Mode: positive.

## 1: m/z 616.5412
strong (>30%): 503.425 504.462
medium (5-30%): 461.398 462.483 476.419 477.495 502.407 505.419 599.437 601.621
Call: Best ion formula, uncertain: C36H72NO6+. What was isolated is the M+2 isotope of that ion. Retention 19.7 min.

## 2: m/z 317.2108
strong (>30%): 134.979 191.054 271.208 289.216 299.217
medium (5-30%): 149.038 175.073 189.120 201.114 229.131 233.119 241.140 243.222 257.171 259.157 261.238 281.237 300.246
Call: Ion formula C20H29O3+; adduct and structure open. Retention 19.8 min.

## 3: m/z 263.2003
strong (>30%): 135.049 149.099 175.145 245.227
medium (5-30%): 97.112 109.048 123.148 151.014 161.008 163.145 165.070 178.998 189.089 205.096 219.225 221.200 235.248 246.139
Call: Ion formula C17H27O2+; adduct and structure open. A better scan would help confirm this. Much of the strong signal is not assigned to this ion. Retention 20.0 min.

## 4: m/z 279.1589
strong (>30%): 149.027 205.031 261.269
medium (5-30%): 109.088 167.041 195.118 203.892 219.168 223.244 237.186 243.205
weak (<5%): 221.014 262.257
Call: Best ion formula, uncertain: C16H23O4+. A better scan would help confirm this. Much of the strong signal is not assigned to this ion. Retention 20.1 min.

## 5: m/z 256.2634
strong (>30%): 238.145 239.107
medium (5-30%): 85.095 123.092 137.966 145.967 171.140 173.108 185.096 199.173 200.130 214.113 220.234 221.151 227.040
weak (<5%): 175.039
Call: Best ion formula, uncertain: C16H34NO+. A better scan would help confirm this. Retention 20.1 min.

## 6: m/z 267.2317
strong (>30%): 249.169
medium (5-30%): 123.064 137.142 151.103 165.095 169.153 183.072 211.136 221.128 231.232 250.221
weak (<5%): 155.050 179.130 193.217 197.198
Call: Ion formula C17H31O2+; adduct and structure open. A better scan would help confirm this. Much of the strong signal is not assigned to this ion. Retention 20.1 min.

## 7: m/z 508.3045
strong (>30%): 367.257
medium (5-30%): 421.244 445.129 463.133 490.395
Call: Best ion formula, uncertain: C24H47NO8P+. A better scan would help confirm this. Retention 20.3 min.

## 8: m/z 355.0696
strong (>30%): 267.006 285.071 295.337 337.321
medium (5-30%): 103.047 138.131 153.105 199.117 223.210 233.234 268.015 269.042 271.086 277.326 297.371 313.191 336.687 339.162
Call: Likely siloxane background ion. A better scan would help confirm this. Retention 20.4 min.

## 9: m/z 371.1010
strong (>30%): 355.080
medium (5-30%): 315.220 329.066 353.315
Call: Likely siloxane background ion. A better scan would help confirm this. Retention 20.5 min.

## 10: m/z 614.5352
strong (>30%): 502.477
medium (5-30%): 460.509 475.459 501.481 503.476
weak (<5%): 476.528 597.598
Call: Likely inorganic or metal-containing ion. A better scan would help confirm this. Retention 20.5 min.

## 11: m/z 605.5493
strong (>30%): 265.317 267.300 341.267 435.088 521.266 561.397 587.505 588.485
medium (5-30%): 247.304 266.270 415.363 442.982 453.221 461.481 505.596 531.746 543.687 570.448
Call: Ion formula C39H73O4+; adduct and structure open. A better scan would help confirm this. Retention 20.6 min.

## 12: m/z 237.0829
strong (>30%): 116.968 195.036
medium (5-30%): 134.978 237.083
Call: Probably not a sample metabolite as such: calcium adduct ion, CaC8H21O3S+. Retention 20.6 min.

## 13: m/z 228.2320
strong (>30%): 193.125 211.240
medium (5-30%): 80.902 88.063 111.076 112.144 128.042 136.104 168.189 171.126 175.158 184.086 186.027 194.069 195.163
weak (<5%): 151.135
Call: Best ion formula, uncertain: C14H30NO+. Much of the strong signal is not assigned to this ion. Retention 20.7 min.

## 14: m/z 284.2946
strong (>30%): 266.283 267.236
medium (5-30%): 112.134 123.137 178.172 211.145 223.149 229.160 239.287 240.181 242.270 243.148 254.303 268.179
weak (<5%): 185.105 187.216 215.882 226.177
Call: Ion formula C18H38NO+; adduct and structure open. Retention 20.8 min.

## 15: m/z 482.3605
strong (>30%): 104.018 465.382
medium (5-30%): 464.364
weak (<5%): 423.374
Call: Ion formula C24H53NO6P+; adduct and structure open. A better scan would help confirm this. Much of the strong signal is not assigned to this ion. Retention 21.0 min.

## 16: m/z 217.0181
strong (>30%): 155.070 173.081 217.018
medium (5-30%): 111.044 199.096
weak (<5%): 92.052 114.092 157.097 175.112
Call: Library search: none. No confident formula. Low-mass fragments fit 111.044 C6H7O2+. Retention 21.0 min.

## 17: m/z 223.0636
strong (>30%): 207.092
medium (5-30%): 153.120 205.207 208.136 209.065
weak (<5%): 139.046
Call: Likely siloxane background ion. A better scan would help confirm this. Retention 21.1 min.

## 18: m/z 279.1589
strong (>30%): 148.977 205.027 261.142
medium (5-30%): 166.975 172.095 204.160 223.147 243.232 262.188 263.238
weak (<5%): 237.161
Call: Ion formula C16H23O4+; adduct and structure open. A better scan would help confirm this. Much of the strong signal is not assigned to this ion. Retention 21.1 min.

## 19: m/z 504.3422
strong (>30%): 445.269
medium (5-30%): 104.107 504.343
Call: A weak lead: LPC O-16:0, C24H52NO6P, [M+Na]+. Retention 21.1 min.
Fragment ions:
m/z 504.343 C24H52NNaO6P+ (precursor)
m/z 445.269 C21H43NaO6P+
m/z 104.107 C5H14NO+

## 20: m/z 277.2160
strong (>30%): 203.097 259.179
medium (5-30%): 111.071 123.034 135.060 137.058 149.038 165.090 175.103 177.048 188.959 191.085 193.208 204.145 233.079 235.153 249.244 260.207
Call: Ion formula C18H29O2+; adduct and structure open. A better scan would help confirm this. Much of the strong signal is not assigned to this ion. Retention 21.2 min.

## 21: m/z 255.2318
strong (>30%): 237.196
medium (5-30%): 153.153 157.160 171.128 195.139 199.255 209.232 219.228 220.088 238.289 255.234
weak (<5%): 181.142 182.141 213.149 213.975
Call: Ion formula C16H31O2+; adduct and structure open. A better scan would help confirm this. Much of the strong signal is not assigned to this ion. Retention 21.4 min.

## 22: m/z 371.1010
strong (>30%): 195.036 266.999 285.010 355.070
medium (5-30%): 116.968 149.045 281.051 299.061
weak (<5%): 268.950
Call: Likely siloxane background ion. Retention 21.5 min.

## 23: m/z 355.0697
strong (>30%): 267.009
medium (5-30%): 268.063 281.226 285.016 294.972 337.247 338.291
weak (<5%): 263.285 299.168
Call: Likely siloxane background ion. A better scan would help confirm this. Retention 21.6 min.

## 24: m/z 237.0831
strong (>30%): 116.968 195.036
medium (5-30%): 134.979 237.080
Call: Probably not a sample metabolite as such: calcium adduct ion, CaC8H21O3S+. Retention 21.7 min.

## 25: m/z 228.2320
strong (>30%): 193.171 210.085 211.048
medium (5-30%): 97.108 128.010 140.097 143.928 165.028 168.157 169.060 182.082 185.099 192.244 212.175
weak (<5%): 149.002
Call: Best ion formula, uncertain: C14H30NO+. Retention 21.8 min.

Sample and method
Source: Homo sapiens
MS platform: LTQ Orbitrap Velos
Run details: material: Calu-3 2B4 cells; method: lipidomics, positive mode; time: 0 hours; treatment: MERS-CoV delta35 mutant infection
Project: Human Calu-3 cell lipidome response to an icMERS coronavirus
